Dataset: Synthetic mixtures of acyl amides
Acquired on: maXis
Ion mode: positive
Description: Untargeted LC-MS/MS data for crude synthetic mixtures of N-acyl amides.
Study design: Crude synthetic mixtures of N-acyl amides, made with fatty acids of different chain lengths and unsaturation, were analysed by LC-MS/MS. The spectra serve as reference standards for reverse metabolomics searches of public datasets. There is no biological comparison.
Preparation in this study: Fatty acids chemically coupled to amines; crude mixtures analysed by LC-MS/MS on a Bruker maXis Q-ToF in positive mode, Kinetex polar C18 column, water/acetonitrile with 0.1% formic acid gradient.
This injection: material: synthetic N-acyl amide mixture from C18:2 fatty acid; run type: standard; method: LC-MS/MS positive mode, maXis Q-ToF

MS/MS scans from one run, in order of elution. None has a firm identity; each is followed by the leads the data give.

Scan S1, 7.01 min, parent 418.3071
88.1119	86 = C5H14N+
144.0806	40
147.1155	50
156.1380	46 = C9H18NO+
170.1530	49 = C10H20NO+
175.1477	68 = C13H19+
217.1957	100 = C16H25+
252.2326	49 = C16H30NO+
259.2048	55
346.3104	47 = C23H40NO+
Best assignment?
Best ion formula, uncertain: C23H45ClNO3+. Another ion of the same compound would help confirm this.

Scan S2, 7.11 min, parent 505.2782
95.0847	8 = C7H11+
97.1008	8 = C7H13+
122.0276	25 = C3H8NO2S+
136.9756	6
144.0803	61 = C10H10N+
151.9839	26 = C3H6NO2S2+
209.0786	6
241.0300	29 = C6H13N2O4S2+
320.2947	100 = C21H38NO+
321.2950	20
Annotation?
Likely formula C24H44N2O5S2 ([M+H]+, ion C24H45N2O5S2+). Class: Carboxylic acids and derivatives. A better scan would help confirm this.

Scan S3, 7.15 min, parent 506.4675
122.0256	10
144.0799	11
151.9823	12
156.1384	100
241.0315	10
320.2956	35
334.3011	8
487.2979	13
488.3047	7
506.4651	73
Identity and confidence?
Formula candidates: C31H60N3O2+ 0.26. Small ions: 156.1384 C9H18NO+, 144.0799 C10H10N+.

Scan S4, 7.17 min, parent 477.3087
97.0677	3
140.0335	3 = C6H6NO3+
144.0807	6 = C10H10N+
182.0437	3
317.2051	3
337.1879	12 = C19H26N2NaO2+
338.1903	4
363.2039	5 = C21H28N2NaO2+
364.2084	3
477.3085	100 = C28H42N2NaO3+ precursor
What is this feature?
Best ion formula, uncertain: C28H42N2NaO3+. Another ion of the same compound would help confirm this.

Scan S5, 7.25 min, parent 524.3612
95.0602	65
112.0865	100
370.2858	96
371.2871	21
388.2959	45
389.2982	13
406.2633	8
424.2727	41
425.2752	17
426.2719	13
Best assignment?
Small ions: 112.0865 C5H10N3+, 95.0602 C5H7N2+.

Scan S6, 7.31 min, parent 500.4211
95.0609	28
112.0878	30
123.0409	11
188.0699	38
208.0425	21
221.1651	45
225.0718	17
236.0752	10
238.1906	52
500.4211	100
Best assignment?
Small ions: 95.0609 C5H7N2+.

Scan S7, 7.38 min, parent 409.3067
81.0693	4 = C6H9+
83.0600	4
84.0446	30 = C4H6NO+
95.0854	9 = C7H11+
101.0702	4 = C4H9N2O+
109.1004	4 = C8H13+
129.0654	22 = C5H9N2O2+
130.0495	100 = C5H8NO3+
131.0530	6
147.0758	24 = C5H11N2O3+
Which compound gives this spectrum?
A weak lead: FA 18:2 amide of glutamine, C23H40N2O4, [M+H]+.

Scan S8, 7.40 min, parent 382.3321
88.1118	100 = C5H14N+
93.0703	21 = C7H9+
95.0854	16 = C7H11+
107.0855	25 = C8H11+
109.1004	34 = C8H13+
119.0853	24 = C9H11+
133.1007	23 = C10H13+
170.1549	15
217.1946	25
242.2121	89 = C14H28NO2+
Identity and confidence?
Likely formula C23H43NO3 ([M+H]+, ion C23H44NO3+).

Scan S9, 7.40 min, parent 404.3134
95.0890	3
115.0883	3
121.0669	5
144.0805	3 = C10H10N+
237.1106	3
264.1927	13 = C14H27NNaO2+
290.2075	5 = C16H29NNaO2+
304.2333	4
404.3132	100 = C23H43NNaO3+ precursor
What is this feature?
Likely formula C23H43NO3 ([M+Na]+, ion C23H43NNaO3+). Another ion of the same compound would help confirm this.

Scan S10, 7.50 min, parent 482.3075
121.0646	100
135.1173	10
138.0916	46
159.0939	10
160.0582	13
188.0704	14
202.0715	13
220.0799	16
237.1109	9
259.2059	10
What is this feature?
Small ions: 138.0916 C8H12NO+, 135.1173 C10H15+, 121.0646 C8H9O+.

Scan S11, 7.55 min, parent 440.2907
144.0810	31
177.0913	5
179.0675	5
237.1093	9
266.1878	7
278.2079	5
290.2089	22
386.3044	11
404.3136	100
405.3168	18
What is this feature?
Precursor loses HCl to 404.3136. Small ions: 144.0810 C10H10N+.

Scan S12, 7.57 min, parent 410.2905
81.0701	10 = C6H9+
84.0446	36 = C4H6NO+
95.0852	10 = C7H11+
102.0544	32 = C4H8NO2+
109.1010	7 = C8H13+
130.0498	100 = C5H8NO3+
131.0535	5
148.0047	10
148.0605	88 = C5H10NO4+
175.1514	4
Best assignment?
Likely formula C23H39NO5 ([M+H]+, ion C23H40NO5+). Class: Carboxylic acids and derivatives.

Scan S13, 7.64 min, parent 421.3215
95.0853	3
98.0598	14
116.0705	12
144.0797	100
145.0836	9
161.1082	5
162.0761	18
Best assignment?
Small ions: 162.0761 C6H12NO4+, 116.0705 C5H10NO2+, 98.0598 C5H8NO+.

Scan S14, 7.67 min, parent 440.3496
109.1007	7 = C8H13+
115.0855	7 = C5H11N2O+
120.0799	9 = C8H10N+
123.0827	5
133.1005	6 = C10H13+
136.0758	6 = C8H10NO+
144.0803	100 = C10H10N+
145.0847	14
156.0674	7
159.0772	15 = C6H11N2O3+
What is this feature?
Best ion formula, uncertain: C24H46N3O4+. A better scan would help confirm this.

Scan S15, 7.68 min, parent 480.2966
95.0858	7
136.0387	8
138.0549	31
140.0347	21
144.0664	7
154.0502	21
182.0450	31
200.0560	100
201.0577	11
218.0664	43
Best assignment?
Small ions: 154.0502 C7H8NO3+, 138.0549 C7H8NO2+, 95.0858 C7H11+.
